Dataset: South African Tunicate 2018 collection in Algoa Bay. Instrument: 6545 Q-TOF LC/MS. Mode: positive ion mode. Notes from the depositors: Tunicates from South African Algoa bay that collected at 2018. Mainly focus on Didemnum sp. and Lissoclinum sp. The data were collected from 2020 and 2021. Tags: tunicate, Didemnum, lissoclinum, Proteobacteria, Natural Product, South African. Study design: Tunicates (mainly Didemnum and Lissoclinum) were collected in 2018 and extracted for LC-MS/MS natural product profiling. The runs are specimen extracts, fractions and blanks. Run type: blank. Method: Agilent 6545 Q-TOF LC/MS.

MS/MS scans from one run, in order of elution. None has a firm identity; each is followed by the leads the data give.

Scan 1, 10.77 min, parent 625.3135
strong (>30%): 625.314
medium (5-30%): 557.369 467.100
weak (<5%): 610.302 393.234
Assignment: Ion formula probably C34H50KO8+. This ion alone may not settle the call.

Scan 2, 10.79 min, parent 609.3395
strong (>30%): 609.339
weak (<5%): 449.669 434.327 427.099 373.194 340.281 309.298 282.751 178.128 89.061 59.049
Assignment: Ion formula probably C34H50NaO8+. This ion alone may not settle the call.

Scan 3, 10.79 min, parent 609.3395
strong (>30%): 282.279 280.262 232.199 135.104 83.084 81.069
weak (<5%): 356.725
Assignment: Ion formula C34H50NaO8+; adduct and structure open. This ion alone may not settle the call. Some main peaks are unassigned, so the spectrum may be mixed.

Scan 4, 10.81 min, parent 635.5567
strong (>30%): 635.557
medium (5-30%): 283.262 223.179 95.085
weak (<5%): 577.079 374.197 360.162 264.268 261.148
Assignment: By mass alone: 95.085 C7H11+. Formula candidates: C35H75N2O7+ 0.19.

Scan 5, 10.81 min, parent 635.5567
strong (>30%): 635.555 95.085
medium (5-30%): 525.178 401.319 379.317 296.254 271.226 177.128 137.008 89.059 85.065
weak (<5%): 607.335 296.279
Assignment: By mass alone: 95.085 C7H11+, 89.059 C4H9O2+, 85.065 C5H9O+. Often a marker: 89.059 (polyethylene glycol unit); isomers are possible. Formula candidates: C35H75N2O7+ 0.21.

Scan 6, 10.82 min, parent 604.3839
strong (>30%): 207.103 [C15H13N+•] 178.130 177.127 [C12H17O+] 87.044 [C4H7O2+]
medium (5-30%): 550.246 371.181 264.164 220.140 219.141 189.093 163.074 149.132 [C11H17+] 121.065 [C8H9O+] 95.087
Assignment: Ion formula probably C34H54NO8+. Likely class: Benzene and substituted derivatives. This scan alone may not settle the call.

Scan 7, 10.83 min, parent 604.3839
strong (>30%): 475.232 [C26H35O8+] 263.163 [C16H23O3+] 207.102 [C12H15O3+] 177.125
medium (5-30%): 569.466 476.240 [C26H36O8+•] 339.322 328.256 264.167 219.135 121.062 87.044 [C4H7O2+]
weak (<5%): 604.384 [C34H54NO8+ (precursor)] 265.170
Assignment: [M+NH4]+ of C34H50O8, probably Cc1cc(CCC(=O)OCCOCCOCCOC(=O)CCc2cc(C)c(O)c(C(C)(C)C)c2)cc(C(C)(C)C)c1O. Likely class: Benzene and substituted derivatives.
Structure candidates for C34H50O8 [M+NH4]+, most likely first: Cc1cc(CCC(=O)OCCOCCOCCOC(=O)CCc2cc(C)c(O)c(C(C)(C)C)c2)cc(C(C)(C)C)c1O: 0.72; Cc1cc(O)c(C(C)(C)C)cc1CCC(=O)OCCOCCOCCOC(=O)CCc1cc(C(C)(C)C)c(O)cc1C: 0.05; something else: 0.23

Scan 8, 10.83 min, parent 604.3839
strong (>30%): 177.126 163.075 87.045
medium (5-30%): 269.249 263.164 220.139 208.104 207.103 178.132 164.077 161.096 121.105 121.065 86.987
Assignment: Ion formula probably C34H54NO8+. This scan alone may not settle the call.

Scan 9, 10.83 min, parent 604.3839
strong (>30%): 177.127 [C12H17O+] 87.044 [C4H7O2+]
medium (5-30%): 435.383 [C28H51O3+] 282.220 [C20H28N+] 227.201 [C14H27O2+] 173.118 164.078 163.074 161.091 146.078 134.076 133.100 121.064 [C8H9O+] 81.069
Assignment: [M+NH4]+ of C34H50O8; best candidate, uncertain: Cc1cc(CCC(=O)OCCOCCOCCOC(=O)CCc2cc(C)c(O)c(C(C)(C)C)c2)cc(C(C)(C)C)c1O. Likely class: Benzene and substituted derivatives. This scan alone may not settle the call.
Structure candidates for C34H50O8 [M+NH4]+, most likely first: Cc1cc(CCC(=O)OCCOCCOCCOC(=O)CCc2cc(C)c(O)c(C(C)(C)C)c2)cc(C(C)(C)C)c1O: 0.65; Cc1cc(O)c(C(C)(C)C)cc1CCC(=O)OCCOCCOCCOC(=O)CCc1cc(C(C)(C)C)c(O)cc1C: 0.03; CCCCc1cc(CCC(=O)OCCOCCOCCOC(=O)CCc2cc(C)c(O)c(CCCC)c2)cc(C)c1O: 0.03; something else: 0.29

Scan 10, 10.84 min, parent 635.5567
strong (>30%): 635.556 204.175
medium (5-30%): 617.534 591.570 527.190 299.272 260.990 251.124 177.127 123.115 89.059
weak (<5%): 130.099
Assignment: By mass alone: 89.059 C4H9O2+. Often a marker: 89.059 (polyethylene glycol unit); isomers are possible. Formula candidates: C35H75N2O7+ 0.10.

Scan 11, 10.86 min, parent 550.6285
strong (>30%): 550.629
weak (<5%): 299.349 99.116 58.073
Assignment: Ion formula probably C38H80N+.

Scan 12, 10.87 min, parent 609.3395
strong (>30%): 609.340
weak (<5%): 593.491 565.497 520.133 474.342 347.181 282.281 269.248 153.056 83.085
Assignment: Ion formula probably C34H50NaO8+. This scan alone may not settle the call.

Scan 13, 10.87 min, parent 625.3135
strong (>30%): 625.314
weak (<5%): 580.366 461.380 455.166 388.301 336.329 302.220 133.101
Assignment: Ion formula probably C34H50KO8+. This ion alone may not settle the call.

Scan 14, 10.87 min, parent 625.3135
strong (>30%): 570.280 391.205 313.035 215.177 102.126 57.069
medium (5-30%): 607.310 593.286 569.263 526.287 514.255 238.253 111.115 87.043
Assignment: Ion formula probably C34H50KO8+. This ion alone may not settle the call.

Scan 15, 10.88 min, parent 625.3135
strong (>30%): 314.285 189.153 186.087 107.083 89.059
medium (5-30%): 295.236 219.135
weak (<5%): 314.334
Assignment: Ion formula C34H50KO8+; adduct and structure open. This ion alone may not settle the call. Some main peaks are unassigned, so the spectrum may be mixed.

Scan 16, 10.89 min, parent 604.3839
strong (>30%): 263.164 [C16H23O3+] 207.101 [C12H15O3+]
medium (5-30%): 604.385 [C34H54NO8+ (precursor)] 475.233 [C26H35O8+] 264.165 219.137 [C14H19O2+] 208.143 208.103 177.125 164.077 87.041
weak (<5%): 476.229 [C25H34NO8+] 475.765 163.076
Assignment: [M+NH4]+ of C34H50O8, probably Cc1cc(CCC(=O)OCCOCCOCCOC(=O)CCc2cc(C)c(O)c(C(C)(C)C)c2)cc(C(C)(C)C)c1O. Likely class: Benzene and substituted derivatives.
Structure candidates for C34H50O8 [M+NH4]+, most likely first: Cc1cc(CCC(=O)OCCOCCOCCOC(=O)CCc2cc(C)c(O)c(C(C)(C)C)c2)cc(C(C)(C)C)c1O: 0.72; Cc1cc(O)c(C(C)(C)C)cc1CCC(=O)OCCOCCOCCOC(=O)CCc1cc(C(C)(C)C)c(O)cc1C: 0.05; something else: 0.23

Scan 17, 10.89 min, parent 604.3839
strong (>30%): 177.127 [C12H17O+] 121.065 [C8H9O+] 87.043 [C4H7O2+]
medium (5-30%): 485.342 439.202 294.208 263.166 [C19H21N+•] 220.139 219.139 207.100 189.086 178.126 163.076 [C10H11O2+] 94.025
Assignment: [M+NH4]+ of C34H50O8, probably Cc1cc(CCC(=O)OCCOCCOCCOC(=O)CCc2cc(C)c(O)c(C(C)(C)C)c2)cc(C(C)(C)C)c1O. Likely class: Benzene and substituted derivatives.
Structure candidates for C34H50O8 [M+NH4]+, most likely first: Cc1cc(CCC(=O)OCCOCCOCCOC(=O)CCc2cc(C)c(O)c(C(C)(C)C)c2)cc(C(C)(C)C)c1O: 0.82; something else: 0.18

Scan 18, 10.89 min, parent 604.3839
strong (>30%): 177.126 [C12H17O+] 87.043 [C4H7O2+]
medium (5-30%): 450.405 309.237 219.135 178.129 163.073 161.096 [C11H13O+] 147.080 [C10H11O+] 121.064 [C8H9O+] 88.048 81.068 81.032 79.056
Assignment: [M+NH4]+ of C34H50O8; best candidate, uncertain: Cc1cc(CCC(=O)OCCOCCOCCOC(=O)CCc2cc(C)c(O)c(C(C)(C)C)c2)cc(C(C)(C)C)c1O. Likely class: Benzene and substituted derivatives. This scan alone may not settle the call.
Structure candidates for C34H50O8 [M+NH4]+, most likely first: Cc1cc(CCC(=O)OCCOCCOCCOC(=O)CCc2cc(C)c(O)c(C(C)(C)C)c2)cc(C(C)(C)C)c1O: 0.65; Cc1cc(O)c(C(C)(C)C)cc1CCC(=O)OCCOCCOCCOC(=O)CCc1cc(C(C)(C)C)c(O)cc1C: 0.03; CCCCc1cc(CCC(=O)OCCOCCOCCOC(=O)CCc2cc(C)c(O)c(CCCC)c2)cc(C)c1O: 0.03; something else: 0.29

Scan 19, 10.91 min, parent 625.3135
strong (>30%): 625.312 [C34H50KO8+ (precursor)]
weak (<5%): 594.424 415.260 [C24H40KO3+] 309.323 262.185 223.060 [C11H11O5+] 177.112
Assignment: [M+K]+ of C34H50O8; best candidate, uncertain: Cc1cc(CCC(=O)OCCOCCOCCOC(=O)CCc2cc(C)c(O)c(C(C)(C)C)c2)cc(C(C)(C)C)c1O. This ion alone may not settle the call.

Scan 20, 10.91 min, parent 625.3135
strong (>30%): 311.293 [C20H39O2+] 117.055 [C5H9O3+] 89.059 85.101 [C6H13+]
Assignment: [M+K]+ of C34H50O8; best candidate, uncertain: Cc1cc(CCC(=O)OCCOCCOCCOC(=O)CCc2cc(C)c(O)c(C(C)(C)C)c2)cc(C(C)(C)C)c1O. Likely class: Benzene and substituted derivatives. This ion alone may not settle the call.

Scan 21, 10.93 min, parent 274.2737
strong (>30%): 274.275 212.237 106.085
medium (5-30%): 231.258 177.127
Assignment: Ion formula C16H36NO2+; adduct and structure open.

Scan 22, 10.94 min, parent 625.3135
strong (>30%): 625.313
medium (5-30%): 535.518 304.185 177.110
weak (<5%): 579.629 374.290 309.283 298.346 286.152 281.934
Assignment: Ion formula probably C34H50KO8+. This ion alone may not settle the call.

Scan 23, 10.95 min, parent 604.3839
strong (>30%): 177.126 [C12H17O+] 163.075 [C10H11O2+]
medium (5-30%): 300.264 220.142 219.135 178.129 171.126 164.077 135.080 [C9H11O+] 133.104 122.068 121.065 [C8H9O+] 87.042 79.054 [C6H7+]
Assignment: [M+NH4]+ of C34H50O8; best candidate, uncertain: Cc1cc(CCC(=O)OCCOCCOCCOC(=O)CCc2cc(C)c(O)c(C(C)(C)C)c2)cc(C(C)(C)C)c1O. Likely class: Benzene and substituted derivatives.
Structure candidates for C34H50O8 [M+NH4]+, most likely first: Cc1cc(CCC(=O)OCCOCCOCCOC(=O)CCc2cc(C)c(O)c(C(C)(C)C)c2)cc(C(C)(C)C)c1O: 0.70; Cc1cc(CCC(=O)OCCOCCOCCOC(=O)CCc2cc(C)c(O)c(C(C)(C)C)c2)cc(CC(C)C)c1O: 0.03; something else: 0.27

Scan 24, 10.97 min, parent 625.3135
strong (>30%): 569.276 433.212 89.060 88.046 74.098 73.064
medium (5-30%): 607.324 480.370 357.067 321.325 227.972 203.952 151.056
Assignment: Ion formula probably C34H50KO8+. This ion alone may not settle the call. Some main peaks are unassigned, so the spectrum may be mixed.

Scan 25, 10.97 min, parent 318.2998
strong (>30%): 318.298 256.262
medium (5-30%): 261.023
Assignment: Ion formula C18H40NO3+; adduct and structure open. This scan alone may not settle the call.

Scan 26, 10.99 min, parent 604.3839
strong (>30%): 264.166 263.163 [C16H23O3+] 207.102 [C12H15O3+]
medium (5-30%): 604.378 [C34H54NO8+ (precursor)] 476.235 265.167 219.134 177.127 [C12H17O+] 163.073 131.071 [C6H11O3+] 87.043 [C4H7O2+]
weak (<5%): 475.226 178.133 126.102
Assignment: [M+NH4]+ of C34H50O8, probably Cc1cc(CCC(=O)OCCOCCOCCOC(=O)CCc2cc(C)c(O)c(C(C)(C)C)c2)cc(C(C)(C)C)c1O. Likely class: Benzene and substituted derivatives.
Structure candidates for C34H50O8 [M+NH4]+, most likely first: Cc1cc(CCC(=O)OCCOCCOCCOC(=O)CCc2cc(C)c(O)c(C(C)(C)C)c2)cc(C(C)(C)C)c1O: 0.73; Cc1cc(O)c(C(C)(C)C)cc1CCC(=O)OCCOCCOCCOC(=O)CCc1cc(C(C)(C)C)c(O)cc1C: 0.05; something else: 0.22

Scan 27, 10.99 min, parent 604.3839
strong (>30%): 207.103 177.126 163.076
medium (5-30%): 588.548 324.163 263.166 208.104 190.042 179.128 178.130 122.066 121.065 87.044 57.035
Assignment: Ion formula C34H54NO8+; adduct and structure open. This scan alone may not settle the call.

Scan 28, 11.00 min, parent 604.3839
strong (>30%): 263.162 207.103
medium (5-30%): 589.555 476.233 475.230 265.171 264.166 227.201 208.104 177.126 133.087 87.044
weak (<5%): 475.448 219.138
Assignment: Ion formula C34H54NO8+; adduct and structure open. This scan alone may not settle the call.

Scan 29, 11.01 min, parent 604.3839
strong (>30%): 177.128 [C12H17O+] 161.095
medium (5-30%): 220.138 219.135 178.129 164.081 145.068 135.080 [C9H11O+] 133.064 [C9H9O+] 121.065 [C8H9O+] 105.069 87.043 [C4H7O2+] 57.070 [C4H9+] 55.055 [C4H7+]
Assignment: [M+NH4]+ of C34H50O8; best candidate, uncertain: Cc1cc(CCC(=O)OCCOCCOCCOC(=O)CCc2cc(C)c(O)c(C(C)(C)C)c2)cc(C(C)(C)C)c1O. Likely class: Benzene and substituted derivatives. This scan alone may not settle the call.
Structure candidates for C34H50O8 [M+NH4]+, most likely first: Cc1cc(CCC(=O)OCCOCCOCCOC(=O)CCc2cc(C)c(O)c(C(C)(C)C)c2)cc(C(C)(C)C)c1O: 0.65; Cc1cc(O)c(C(C)(C)C)cc1CCC(=O)OCCOCCOCCOC(=O)CCc1cc(C(C)(C)C)c(O)cc1C: 0.03; CCCCc1cc(CCC(=O)OCCOCCOCCOC(=O)CCc2cc(C)c(O)c(CCCC)c2)cc(C)c1O: 0.03; something else: 0.29
